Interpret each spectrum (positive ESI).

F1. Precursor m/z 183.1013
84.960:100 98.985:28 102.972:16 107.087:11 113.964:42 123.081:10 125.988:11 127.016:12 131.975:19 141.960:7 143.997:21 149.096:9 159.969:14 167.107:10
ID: Tentative composition C10H15O3+. The call may need more than this one scan. Some main peaks are unassigned, so the spectrum may be mixed. Retention time: 6.5 min.

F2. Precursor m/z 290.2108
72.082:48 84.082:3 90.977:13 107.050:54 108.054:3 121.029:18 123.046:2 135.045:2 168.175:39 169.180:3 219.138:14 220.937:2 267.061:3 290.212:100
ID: C18H28NO2+; most likely C18H27NO2 as [M+H]+. No structure assigned. (p = 0.76). Retention time: 6.7 min.
Candidates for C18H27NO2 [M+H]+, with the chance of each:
CCCCCCC(C(=O)c1ccc(O)cc1)N1CCCC1 (in silico) (0.13)
other (0.87)
Annotated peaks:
72.082 = C4H10N+
84.082 = C5H10N+
107.050 = C7H7O+
121.029 = C7H5O2+
135.045 = C8H7O2+
168.175 = C11H22N+
219.138 = C14H19O2+
290.212 = C18H28NO2+ precursor

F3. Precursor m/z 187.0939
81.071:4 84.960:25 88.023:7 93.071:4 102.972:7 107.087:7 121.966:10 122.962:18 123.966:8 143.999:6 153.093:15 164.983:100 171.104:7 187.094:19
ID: No confident formula. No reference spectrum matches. Retention time: 6.7 min.

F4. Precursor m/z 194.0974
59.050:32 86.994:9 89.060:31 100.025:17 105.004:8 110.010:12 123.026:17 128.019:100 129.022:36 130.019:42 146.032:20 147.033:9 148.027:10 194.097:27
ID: Tentative composition C14H12N+. Possibly formed in the source. Some main peaks are unassigned, so the spectrum may be mixed. Retention time: 6.8 min.

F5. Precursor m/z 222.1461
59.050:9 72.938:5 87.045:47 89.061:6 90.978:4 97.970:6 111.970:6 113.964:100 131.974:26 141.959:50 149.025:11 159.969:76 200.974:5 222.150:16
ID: Small ions: 89.061 C4H9O2+, 87.045 C4H7O2+, 59.050 C3H7O+. No confident formula. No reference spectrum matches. Retention time: 6.8 min.

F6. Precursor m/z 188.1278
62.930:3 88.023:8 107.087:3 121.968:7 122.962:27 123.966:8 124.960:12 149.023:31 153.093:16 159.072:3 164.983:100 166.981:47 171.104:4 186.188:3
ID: C9H18NO3+; most likely C9H14O3 as [M+NH4]+. No structure assigned. Some main peaks are unassigned, so the spectrum may be mixed. Retention time: 6.9 min.

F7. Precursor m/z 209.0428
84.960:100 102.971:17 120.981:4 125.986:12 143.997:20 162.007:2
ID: Reads as inorganic or metal-containing ion. (p = 0.80). Retention time: 7.1 min.

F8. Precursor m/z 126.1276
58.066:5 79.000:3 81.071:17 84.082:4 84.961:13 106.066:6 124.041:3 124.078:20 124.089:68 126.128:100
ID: Tentative composition C8H16N+. Retention time: 7.4 min.

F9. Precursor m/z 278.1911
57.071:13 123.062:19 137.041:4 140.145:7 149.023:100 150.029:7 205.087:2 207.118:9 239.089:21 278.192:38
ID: Ion formula C17H25FNO+; adduct and structure open. This scan alone may not settle the call. Some main peaks are unassigned, so the spectrum may be mixed. Retention time: 7.5 min.

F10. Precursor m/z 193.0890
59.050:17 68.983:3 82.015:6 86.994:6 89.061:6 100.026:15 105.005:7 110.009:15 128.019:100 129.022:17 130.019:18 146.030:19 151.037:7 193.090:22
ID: Small ions: 89.061 C4H9O2+, 59.050 C3H7O+. No confident formula. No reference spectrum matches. Retention time: 7.6 min.

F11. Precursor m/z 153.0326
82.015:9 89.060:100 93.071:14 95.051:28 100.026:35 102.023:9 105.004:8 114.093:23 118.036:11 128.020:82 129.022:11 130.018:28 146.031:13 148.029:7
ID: Small ions: 89.060 C4H9O2+. No confident formula. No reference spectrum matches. Retention time: 7.6 min.

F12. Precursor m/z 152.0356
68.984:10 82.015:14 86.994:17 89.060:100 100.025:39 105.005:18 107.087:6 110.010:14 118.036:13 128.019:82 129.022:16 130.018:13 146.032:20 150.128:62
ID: Small ions: 89.060 C4H9O2+. No confident formula. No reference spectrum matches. Retention time: 7.6 min.

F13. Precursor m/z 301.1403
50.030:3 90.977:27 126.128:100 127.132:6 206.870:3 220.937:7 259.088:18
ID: Ion formula C16H22NaO4+; adduct and structure open. Another ion of the same compound would help confirm this. Some main peaks are unassigned, so the spectrum may be mixed. Retention time: 7.7 min.

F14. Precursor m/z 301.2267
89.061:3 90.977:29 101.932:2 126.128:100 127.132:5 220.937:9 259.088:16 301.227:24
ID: Small ions: 126.128 C8H16N+. Ranked ion formulas (unconfirmed): C19H29N2O+ (36% of fragment height). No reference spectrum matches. Retention time: 7.7 min.

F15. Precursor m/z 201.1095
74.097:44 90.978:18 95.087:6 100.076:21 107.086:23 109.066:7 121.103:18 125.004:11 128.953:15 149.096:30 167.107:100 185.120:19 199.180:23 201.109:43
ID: Tentative composition C8H18NaO4+. Another ion of the same compound would help confirm this. Some main peaks are unassigned, so the spectrum may be mixed. Retention time: 7.9 min.

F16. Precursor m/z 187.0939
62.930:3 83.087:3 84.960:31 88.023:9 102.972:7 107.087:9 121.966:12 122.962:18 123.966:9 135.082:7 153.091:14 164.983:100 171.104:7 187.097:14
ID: No confident formula. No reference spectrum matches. Retention time: 7.9 min.

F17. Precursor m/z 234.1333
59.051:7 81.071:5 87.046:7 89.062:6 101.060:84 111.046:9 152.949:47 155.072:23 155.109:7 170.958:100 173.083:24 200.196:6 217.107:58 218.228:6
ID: Ion formula C10H20NO5+; adduct and structure open. (p = 1.00). Retention time: 8.3 min.
Annotated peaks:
59.051 = C3H7O+
81.071 = C6H9+
87.046 = C4H7O2+
101.060 = C5H9O2+
111.046 = C6H7O2+
155.072 = C8H11O3+
173.083 = C8H13O4+
217.107 = C10H17O5+

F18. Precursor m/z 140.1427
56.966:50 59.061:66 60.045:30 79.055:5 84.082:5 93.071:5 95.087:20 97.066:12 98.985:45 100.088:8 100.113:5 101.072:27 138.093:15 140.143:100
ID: Small ions: 84.082 C5H10N+. No confident formula. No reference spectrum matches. Retention time: 8.7 min.

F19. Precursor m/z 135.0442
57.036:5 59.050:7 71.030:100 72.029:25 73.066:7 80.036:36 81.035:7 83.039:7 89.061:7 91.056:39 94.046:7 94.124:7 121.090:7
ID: Precursor loses CO2 to 91.056. Small ions: 91.056 C7H7+, 59.050 C3H7O+. No confident formula. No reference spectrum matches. Retention time: 8.8 min.

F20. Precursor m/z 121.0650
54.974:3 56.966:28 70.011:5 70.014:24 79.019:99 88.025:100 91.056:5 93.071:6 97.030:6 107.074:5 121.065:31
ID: Ion formula C8H9O+; adduct and structure open. Some main peaks are unassigned, so the spectrum may be mixed. Retention time: 8.8 min.

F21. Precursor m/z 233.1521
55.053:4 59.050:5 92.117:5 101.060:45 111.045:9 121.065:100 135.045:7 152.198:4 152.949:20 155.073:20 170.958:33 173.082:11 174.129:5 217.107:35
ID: Tentative composition C15H21O2+. (p = 0.84). Retention time: 8.8 min.
Annotated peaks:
59.050 = C3H7O+
101.060 = C5H9O2+
111.045 = C6H7O2+
121.065 = C8H9O+
135.045 = C8H7O2+

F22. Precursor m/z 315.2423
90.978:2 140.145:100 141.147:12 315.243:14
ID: Small ions: 140.145 C9H18N+. Ranked ion formulas (unconfirmed): C20H31N2O+ (67% of fragment height). If right, neutral C20H30N2O, [M+H]+. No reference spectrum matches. Retention time: 8.9 min.

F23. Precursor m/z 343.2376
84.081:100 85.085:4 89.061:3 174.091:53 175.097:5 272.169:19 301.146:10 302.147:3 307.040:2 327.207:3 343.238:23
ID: Tentative composition C21H31N2O2+. (p = 0.62). Retention time: 8.9 min.
Annotated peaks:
84.081 = C5H10N+
174.091 = C11H12NO+
343.238 = C21H31N2O2+ precursor

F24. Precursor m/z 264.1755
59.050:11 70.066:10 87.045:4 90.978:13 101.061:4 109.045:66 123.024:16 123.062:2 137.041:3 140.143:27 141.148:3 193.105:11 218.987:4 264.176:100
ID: Tentatively 1-(4-fluorophenyl)-2-pyrrolidin-1-ylhexan-1-one, CCCCC(C(=O)c1ccc(F)cc1)N1CCCC1 or a related isomer (C16H22FNO, [M+H]+). Class: Organooxygen compounds. (p = 0.51). Retention time: 8.9 min.
Candidates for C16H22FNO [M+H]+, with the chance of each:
1-(4-fluorophenyl)-2-pyrrolidin-1-ylhexan-1-one, CCCCC(C(=O)c1ccc(F)cc1)N1CCCC1 (0.27)
other (0.73)
Annotated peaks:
59.050 = C3H7O+
70.066 = C4H8N+
109.045 = C7H6F+
140.143 = C9H18N+
193.105 = C12H14FO+
264.176 = C16H23FNO+ precursor

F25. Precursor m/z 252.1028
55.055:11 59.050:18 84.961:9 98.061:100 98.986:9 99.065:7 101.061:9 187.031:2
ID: Ranked ion formulas (unconfirmed): C16H14NO2+ (59% of fragment height). If right, neutral C16H13NO2, [M+H]+. Assuming C16H14NO2+: assigned ions: 98.061 C5H8NO+, 59.050 C3H7O+, 55.055 C4H7+. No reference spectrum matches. Retention time: 9.2 min.

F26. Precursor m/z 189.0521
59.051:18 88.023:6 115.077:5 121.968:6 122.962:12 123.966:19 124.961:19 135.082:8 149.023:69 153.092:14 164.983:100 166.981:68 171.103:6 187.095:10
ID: Ion formula C6H14KO4+; adduct and structure open. Another ion of the same compound would help confirm this. Some main peaks are unassigned, so the spectrum may be mixed. Retention time: 9.2 min.

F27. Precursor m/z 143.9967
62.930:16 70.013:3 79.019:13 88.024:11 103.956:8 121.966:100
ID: Reads as inorganic or metal-containing ion. (p = 0.80). Retention time: 9.7 min.

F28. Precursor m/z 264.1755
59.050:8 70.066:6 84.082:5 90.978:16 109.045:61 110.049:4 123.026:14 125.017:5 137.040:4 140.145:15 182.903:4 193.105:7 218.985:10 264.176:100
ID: Tentatively 1-(4-fluorophenyl)-2-pyrrolidin-1-ylhexan-1-one, CCCCC(C(=O)c1ccc(F)cc1)N1CCCC1 or a related isomer (C16H22FNO, [M+H]+). Class: Organooxygen compounds. (p = 0.51). Retention time: 9.8 min.
Candidates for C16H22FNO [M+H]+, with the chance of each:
1-(4-fluorophenyl)-2-pyrrolidin-1-ylhexan-1-one, CCCCC(C(=O)c1ccc(F)cc1)N1CCCC1 (0.27)
other (0.73)
Annotated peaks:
59.050 = C3H7O+
70.066 = C4H8N+
84.082 = C5H10N+
109.045 = C7H6F+
123.026 = C7H4FO+
140.145 = C9H18N+
264.176 = C16H23FNO+ precursor

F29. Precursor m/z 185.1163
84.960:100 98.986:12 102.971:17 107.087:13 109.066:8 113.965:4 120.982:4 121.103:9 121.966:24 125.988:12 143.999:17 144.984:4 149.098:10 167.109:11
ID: Tentative composition C10H17O3+. Another ion of the same compound would help confirm this. Some main peaks are unassigned, so the spectrum may be mixed. Retention time: 9.8 min.

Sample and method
Study organism: Law enforcement seizures, Powder
Material: seized new psychoactive substance powder dissolved in methanol
Extract: methanol
Study: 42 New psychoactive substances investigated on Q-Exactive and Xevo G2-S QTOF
